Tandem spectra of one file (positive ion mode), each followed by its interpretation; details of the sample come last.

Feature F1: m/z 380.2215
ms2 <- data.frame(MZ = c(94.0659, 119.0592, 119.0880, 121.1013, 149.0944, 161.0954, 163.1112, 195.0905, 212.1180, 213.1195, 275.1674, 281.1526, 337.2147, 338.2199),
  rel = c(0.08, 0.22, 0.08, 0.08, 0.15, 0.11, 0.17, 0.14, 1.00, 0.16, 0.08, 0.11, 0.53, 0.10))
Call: Mass differences fit HNCO to 337.2147. Fragments with one fitting formula: 94.0659 C6H8N+. No confident formula. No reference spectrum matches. Retention 420 s.

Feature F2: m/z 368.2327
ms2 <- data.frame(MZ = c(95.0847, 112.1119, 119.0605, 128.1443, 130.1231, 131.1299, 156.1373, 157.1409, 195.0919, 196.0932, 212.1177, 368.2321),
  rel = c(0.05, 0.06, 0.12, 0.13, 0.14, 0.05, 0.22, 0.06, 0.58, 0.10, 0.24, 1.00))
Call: Candidate ion formulas, none certain: C22H30N3O2+ (86% of fragment height). If right, neutral C22H29N3O2, [M+H]+. Assuming C22H30N3O2+: peaks explained: 212.1177 C13H14N3+, 195.0919 C13H11N2+, 156.1373 C9H18NO+, 130.1231 C7H16NO+, 128.1443 C8H18N+, 119.0605 C7H7N2+, 112.1119 C7H14N+, 95.0847 C7H11+. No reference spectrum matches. Retention 319 s.

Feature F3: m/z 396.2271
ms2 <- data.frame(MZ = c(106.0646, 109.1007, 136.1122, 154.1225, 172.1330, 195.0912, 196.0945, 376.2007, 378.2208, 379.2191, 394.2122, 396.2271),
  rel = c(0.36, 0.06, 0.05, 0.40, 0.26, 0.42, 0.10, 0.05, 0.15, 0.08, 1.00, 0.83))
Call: Candidate ion formulas, none certain: C23H30N3O3+ (94% of fragment height). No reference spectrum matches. Retention 305 s.

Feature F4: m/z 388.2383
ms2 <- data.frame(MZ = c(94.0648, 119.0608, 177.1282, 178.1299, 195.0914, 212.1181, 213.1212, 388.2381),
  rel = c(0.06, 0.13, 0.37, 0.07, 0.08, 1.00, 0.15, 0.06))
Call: Best ion formula, uncertain: C25H30N3O+. Estimated probability 0.88. Retention 397 s.
Peak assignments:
- 94.0648: C6H8N+
- 119.0608: C7H7N2+
- 177.1282: C12H17O+
- 195.0914: C13H11N2+
- 212.1181: C13H14N3+
- 388.2381: precursor

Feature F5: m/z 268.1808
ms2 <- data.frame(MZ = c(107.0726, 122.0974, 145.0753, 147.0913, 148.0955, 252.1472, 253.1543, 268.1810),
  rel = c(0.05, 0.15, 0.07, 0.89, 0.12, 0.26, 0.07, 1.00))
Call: [M+H]+ of C17H21N3, probably Auramine, CN(C)c1ccc(C(N)=C2C=CC(=[N+](C)C)C=C2)cc1. Class: Benzene and substituted derivatives. Estimated probability 0.72. Retention 315 s.
Ranked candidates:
- Auramine, CN(C)c1ccc(C(N)=C2C=CC(=[N+](C)C)C=C2)cc1 as [M+H]+ 72%
- CNc1ccc(C(=N)c2ccc(NC)c(C)c2)cc1C as [M+H]+ 21%
- other 7%
Peak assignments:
- 122.0974: C8H12N+
- 145.0753: C9H9N2+
- 147.0913: C9H11N2+
- 252.1472: C16H18N3+ (loss of CH4)
- 268.1810: precursor

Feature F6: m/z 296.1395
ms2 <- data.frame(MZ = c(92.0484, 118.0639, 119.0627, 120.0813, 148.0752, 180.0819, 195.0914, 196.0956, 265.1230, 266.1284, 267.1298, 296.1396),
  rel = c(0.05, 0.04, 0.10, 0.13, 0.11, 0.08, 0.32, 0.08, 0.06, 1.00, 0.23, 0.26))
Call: Best ion formula, uncertain: C17H18N3O2+. Estimated probability 0.86. Retention 195 s.
Peak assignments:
- 92.0484: C6H6N+
- 118.0639: C8H8N+
- 120.0813: C8H10N+
- 148.0752: C9H10NO+
- 180.0819: C13H10N+
- 195.0914: C13H11N2+
- 266.1284: C16H16N3O+ (loss of CH2O)
- 296.1396: precursor

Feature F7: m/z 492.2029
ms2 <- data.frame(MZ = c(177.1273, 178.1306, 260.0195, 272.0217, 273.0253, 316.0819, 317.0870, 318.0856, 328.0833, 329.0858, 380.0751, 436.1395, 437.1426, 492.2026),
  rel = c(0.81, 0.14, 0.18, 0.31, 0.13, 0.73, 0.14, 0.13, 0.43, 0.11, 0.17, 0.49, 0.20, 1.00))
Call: Best ion formula, uncertain: C29H34NO2S2+. Estimated probability 0.59. Retention 616 s.
Peak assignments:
- 177.1273: C12H17O+
- 260.0195: C13H10NOS2+
- 272.0217: C14H10NOS2+
- 328.0833: C18H18NOS2+
- 380.0751: C21H18NO2S2+
- 436.1395: C25H26NO2S2+ (loss of C4H8)
- 492.2026: precursor

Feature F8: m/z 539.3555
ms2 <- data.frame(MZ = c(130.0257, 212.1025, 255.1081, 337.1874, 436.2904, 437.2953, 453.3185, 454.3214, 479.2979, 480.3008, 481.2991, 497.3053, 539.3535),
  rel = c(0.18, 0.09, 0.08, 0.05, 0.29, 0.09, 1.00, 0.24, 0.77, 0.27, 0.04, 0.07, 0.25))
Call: Best ion formula, uncertain: C26H47N6O6+. Estimated probability 0.50. Retention 404 s.
Peak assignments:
- 130.0257: C3H4N3O3+
- 212.1025: C9H14N3O3+
- 255.1081: C10H15N4O4+
- 337.1874: C16H25N4O4+
- 436.2904: C22H38N5O4+
- 453.3185: C22H41N6O4+ (loss of C4H6O2)
- 479.2979: C23H39N6O5+ (loss of C3H8O)
- 481.2991: C24H41N4O6+ (loss of C2H6N2)
- 497.3053: C23H41N6O6+ (loss of C3H6)
- 539.3535: precursor

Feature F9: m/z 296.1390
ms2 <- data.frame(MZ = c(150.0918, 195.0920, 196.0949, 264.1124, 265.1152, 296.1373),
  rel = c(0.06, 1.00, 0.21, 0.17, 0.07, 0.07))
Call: Best ion formula, uncertain: C17H18N3O2+. Estimated probability 0.72. Retention 276 s.
Peak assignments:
- 150.0918: C9H12NO+
- 195.0920: C13H11N2+
- 264.1124: C16H14N3O+ (loss of CH4O)
- 296.1373: precursor

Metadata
Organism listed for the study: Homo sapiens
Mass spectrometer: maXis
Preparation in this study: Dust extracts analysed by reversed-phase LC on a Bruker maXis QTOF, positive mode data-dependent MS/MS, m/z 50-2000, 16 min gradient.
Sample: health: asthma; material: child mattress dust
Project: Mattress Dust
Accession: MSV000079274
